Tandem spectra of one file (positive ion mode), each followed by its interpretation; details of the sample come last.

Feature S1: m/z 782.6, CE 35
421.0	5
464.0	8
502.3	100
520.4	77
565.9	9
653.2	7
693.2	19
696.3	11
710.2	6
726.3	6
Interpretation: Tentative composition C44H81NO8P+. A better scan would help confirm this. Retention time: 2802 s.

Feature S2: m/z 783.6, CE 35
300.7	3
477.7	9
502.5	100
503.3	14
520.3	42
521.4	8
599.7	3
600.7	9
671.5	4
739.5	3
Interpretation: Tentatively the lipid PC 36:4 (C44H80NO8P, [M+H]+). What was isolated is the M+1 isotope of that ion. Retention time: 2803 s.

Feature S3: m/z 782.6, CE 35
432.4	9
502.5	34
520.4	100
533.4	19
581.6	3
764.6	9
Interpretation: Tentative composition C44H81NO8P+. A better scan would help confirm this. Retention time: 2804 s.

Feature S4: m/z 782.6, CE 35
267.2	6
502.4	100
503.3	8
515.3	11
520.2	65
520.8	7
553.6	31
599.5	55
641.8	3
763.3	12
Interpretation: Tentative composition C44H81NO8P+. Retention time: 2837 s.

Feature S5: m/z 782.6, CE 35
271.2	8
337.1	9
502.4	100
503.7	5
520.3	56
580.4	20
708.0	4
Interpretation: Tentative composition C44H81NO8P+. Retention time: 2888 s.

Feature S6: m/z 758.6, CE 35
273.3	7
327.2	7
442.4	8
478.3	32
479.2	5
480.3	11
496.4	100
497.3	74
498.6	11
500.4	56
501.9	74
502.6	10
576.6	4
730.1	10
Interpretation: Tentatively the lipid PC 34:2 (C42H80NO8P, [M+H]+). Retention time: 2927 s.

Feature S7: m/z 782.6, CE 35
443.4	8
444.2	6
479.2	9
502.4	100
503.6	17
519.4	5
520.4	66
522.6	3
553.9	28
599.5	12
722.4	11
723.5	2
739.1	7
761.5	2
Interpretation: Tentatively the lipid PC 36:4 (C44H80NO8P, [M+H]+). Retention time: 2945 s.

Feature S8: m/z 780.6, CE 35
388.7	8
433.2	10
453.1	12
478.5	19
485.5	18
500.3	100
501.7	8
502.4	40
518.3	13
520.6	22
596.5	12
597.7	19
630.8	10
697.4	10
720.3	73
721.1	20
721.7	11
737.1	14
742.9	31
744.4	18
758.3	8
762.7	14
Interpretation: Tentatively the lipid PC 36:5 (C44H79NO8P, [M]+). Retention time: 3063 s.

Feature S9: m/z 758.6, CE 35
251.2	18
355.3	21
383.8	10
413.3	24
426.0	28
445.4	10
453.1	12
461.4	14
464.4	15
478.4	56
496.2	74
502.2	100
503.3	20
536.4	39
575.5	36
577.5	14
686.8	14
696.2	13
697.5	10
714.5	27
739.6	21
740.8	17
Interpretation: Tentative composition C42H81NO8P+. Retention time: 3126 s.

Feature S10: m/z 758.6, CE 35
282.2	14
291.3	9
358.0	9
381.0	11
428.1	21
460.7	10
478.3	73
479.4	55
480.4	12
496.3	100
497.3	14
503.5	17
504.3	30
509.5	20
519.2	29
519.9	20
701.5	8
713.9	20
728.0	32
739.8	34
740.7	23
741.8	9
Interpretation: Tentative composition C42H81NO8P+. Retention time: 3127 s.

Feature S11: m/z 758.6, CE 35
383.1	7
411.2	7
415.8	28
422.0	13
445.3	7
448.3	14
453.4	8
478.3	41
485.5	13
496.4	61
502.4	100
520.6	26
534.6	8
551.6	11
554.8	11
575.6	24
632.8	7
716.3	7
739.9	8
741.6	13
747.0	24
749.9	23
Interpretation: [M+H]+ of C42H80NO8P; a weak lead is CCCCCCCCC=CCCCCCCCC(=O)OCC(COP(=O)(O)OCCNC)OC(=O)CCCCCCCC=CCCCCCCCC or something close to it. Retention time: 3294 s.

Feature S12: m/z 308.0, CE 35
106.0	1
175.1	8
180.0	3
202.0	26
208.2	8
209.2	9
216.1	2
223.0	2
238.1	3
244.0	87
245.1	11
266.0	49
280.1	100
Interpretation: Likely inorganic or metal-containing ion. A better scan would help confirm this. Retention time: 3306 s.

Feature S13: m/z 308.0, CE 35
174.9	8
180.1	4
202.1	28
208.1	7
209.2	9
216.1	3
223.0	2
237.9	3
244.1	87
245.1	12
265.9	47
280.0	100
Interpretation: Likely inorganic or metal-containing ion. A better scan would help confirm this. Retention time: 3307 s.

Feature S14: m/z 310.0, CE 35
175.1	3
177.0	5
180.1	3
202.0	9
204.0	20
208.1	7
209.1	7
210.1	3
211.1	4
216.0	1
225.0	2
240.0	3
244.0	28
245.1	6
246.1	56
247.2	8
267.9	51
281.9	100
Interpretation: Likely inorganic or metal-containing ion. A better scan would help confirm this. Retention time: 3307 s.

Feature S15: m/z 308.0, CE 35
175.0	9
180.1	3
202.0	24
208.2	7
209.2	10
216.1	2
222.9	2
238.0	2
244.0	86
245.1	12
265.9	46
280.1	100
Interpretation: Likely inorganic or metal-containing ion. A better scan would help confirm this. Retention time: 3308 s.

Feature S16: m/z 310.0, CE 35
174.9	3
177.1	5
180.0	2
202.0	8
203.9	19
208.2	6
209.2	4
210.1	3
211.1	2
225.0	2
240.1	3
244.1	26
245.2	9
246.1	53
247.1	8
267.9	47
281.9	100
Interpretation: Likely inorganic or metal-containing ion. A better scan would help confirm this. Retention time: 3309 s.

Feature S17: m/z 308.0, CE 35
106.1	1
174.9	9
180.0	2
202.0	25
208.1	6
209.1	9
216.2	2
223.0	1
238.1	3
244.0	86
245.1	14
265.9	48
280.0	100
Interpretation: Likely inorganic or metal-containing ion. A better scan would help confirm this. Retention time: 3310 s.

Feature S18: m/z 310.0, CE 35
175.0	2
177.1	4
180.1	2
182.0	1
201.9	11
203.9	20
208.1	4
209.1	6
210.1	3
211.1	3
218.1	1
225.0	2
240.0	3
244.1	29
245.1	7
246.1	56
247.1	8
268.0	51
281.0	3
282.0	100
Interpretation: Likely inorganic or metal-containing ion. A better scan would help confirm this. Retention time: 3310 s.

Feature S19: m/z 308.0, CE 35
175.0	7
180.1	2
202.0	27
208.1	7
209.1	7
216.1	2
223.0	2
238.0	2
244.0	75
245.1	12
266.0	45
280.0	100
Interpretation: Likely inorganic or metal-containing ion. A better scan would help confirm this. Retention time: 3311 s.

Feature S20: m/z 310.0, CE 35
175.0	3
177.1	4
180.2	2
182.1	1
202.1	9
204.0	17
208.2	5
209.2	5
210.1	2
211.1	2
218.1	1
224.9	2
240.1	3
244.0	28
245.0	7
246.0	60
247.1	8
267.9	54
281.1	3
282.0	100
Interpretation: Likely inorganic or metal-containing ion. A better scan would help confirm this. Retention time: 3311 s.

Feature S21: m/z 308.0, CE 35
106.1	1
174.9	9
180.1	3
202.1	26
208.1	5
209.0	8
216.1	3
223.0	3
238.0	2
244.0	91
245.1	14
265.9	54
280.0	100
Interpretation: Likely inorganic or metal-containing ion. A better scan would help confirm this. Retention time: 3312 s.

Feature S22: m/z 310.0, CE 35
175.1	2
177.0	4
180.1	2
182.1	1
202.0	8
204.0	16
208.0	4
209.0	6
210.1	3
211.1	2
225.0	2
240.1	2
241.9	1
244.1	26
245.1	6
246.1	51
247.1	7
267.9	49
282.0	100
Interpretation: Likely inorganic or metal-containing ion. A better scan would help confirm this. Retention time: 3313 s.

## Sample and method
Listed for the study as a whole: Allium tuberosum, Allium fistulosum x Allium tuberosum, Allium fistulosum, blank sample
Acquired on: LTQ-FT (Thermo Fisher Scientific)
Run details: tissue: leaf; organism: Allium tuberosum; cultivar: Kinumidori
Dataset: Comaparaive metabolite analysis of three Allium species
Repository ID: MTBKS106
